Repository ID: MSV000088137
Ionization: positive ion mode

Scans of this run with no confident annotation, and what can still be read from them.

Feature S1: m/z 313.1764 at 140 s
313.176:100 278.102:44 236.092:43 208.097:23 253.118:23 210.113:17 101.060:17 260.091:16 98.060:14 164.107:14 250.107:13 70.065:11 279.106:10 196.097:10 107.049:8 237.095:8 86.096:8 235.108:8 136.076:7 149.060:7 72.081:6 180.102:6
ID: Best ion formula, uncertain: C15H25N2O5+. Another ion of the same compound would help confirm this.
Peaks:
313.176: C15H25N2O5+ precursor
253.118: C12H17N2O4+ (C3H8O lost)
250.107: C13H16NO4+ (C2H9NO lost)
236.092: C12H14NO4+ (C3H11NO lost)
235.108: C12H15N2O3+ (C3H10O2 lost)
210.113: C11H16NO3+
208.097: C11H14NO3+
196.097: C10H14NO3+
180.102: C10H14NO2+
164.107: C10H14NO+
149.060: C9H9O2+
136.076: C8H10NO+
107.049: C7H7O+
101.060: C5H9O2+
98.060: C5H8NO+
86.096: C5H12N+
72.081: C4H10N+
70.065: C4H8N+

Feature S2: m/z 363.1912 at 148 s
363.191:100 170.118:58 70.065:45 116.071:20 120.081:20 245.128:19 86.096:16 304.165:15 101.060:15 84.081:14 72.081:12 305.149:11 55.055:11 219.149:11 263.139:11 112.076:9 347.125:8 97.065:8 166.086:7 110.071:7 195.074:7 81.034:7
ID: C19H27N2O5+; most likely C19H26N2O5 as [M+H]+. No structure assigned.
Peaks:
363.191: C19H27N2O5+ precursor
305.149: C16H21N2O4+ (C3H6O lost)
263.139: C14H19N2O3+
245.128: C14H17N2O2+
219.149: C13H19N2O+
170.118: C9H16NO2+
166.086: C9H12NO2+
120.081: C8H10N+
116.071: C5H10NO2+
112.076: C6H10NO+
101.060: C5H9O2+
97.065: C6H9O+
86.096: C5H12N+
84.081: C5H10N+
81.034: C5H5O+
72.081: C4H10N+
70.065: C4H8N+
55.055: C4H7+
Candidates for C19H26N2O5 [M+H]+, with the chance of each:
CC(C)(C)OC(=O)NC(Cc1ccccc1)C(=O)N1CCCC1C(=O)O (0.31)
CCC(O)CC(=O)N1CCCC1C(=O)NC(Cc1ccccc1)C(=O)O (in silico) (0.07)
CC(C)(C)OC(=O)N1CCCC1C(=O)NC(Cc1ccccc1)C(=O)O (0.06)
other (0.56)

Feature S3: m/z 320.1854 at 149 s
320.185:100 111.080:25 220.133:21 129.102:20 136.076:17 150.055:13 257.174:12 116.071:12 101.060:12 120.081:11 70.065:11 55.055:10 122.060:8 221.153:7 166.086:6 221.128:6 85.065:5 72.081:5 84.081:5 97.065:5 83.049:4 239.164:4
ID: C18H26NO4+; most likely C18H25NO4 as [M+H]+. No structure assigned.
Peaks:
320.185: C18H26NO4+ precursor
239.164: C14H23O3+ (C4H3NO lost)
221.153: C14H21O2+ (C4H5NO2 lost)
220.133: C13H18NO2+
166.086: C9H12NO2+
150.055: C8H8NO2+
136.076: C8H10NO+
122.060: C7H8NO+
120.081: C8H10N+
116.071: C5H10NO2+
111.080: C7H11O+
101.060: C5H9O2+
97.065: C6H9O+
85.065: C5H9O+
84.081: C5H10N+
83.049: C5H7O+
72.081: C4H10N+
70.065: C4H8N+
55.055: C4H7+
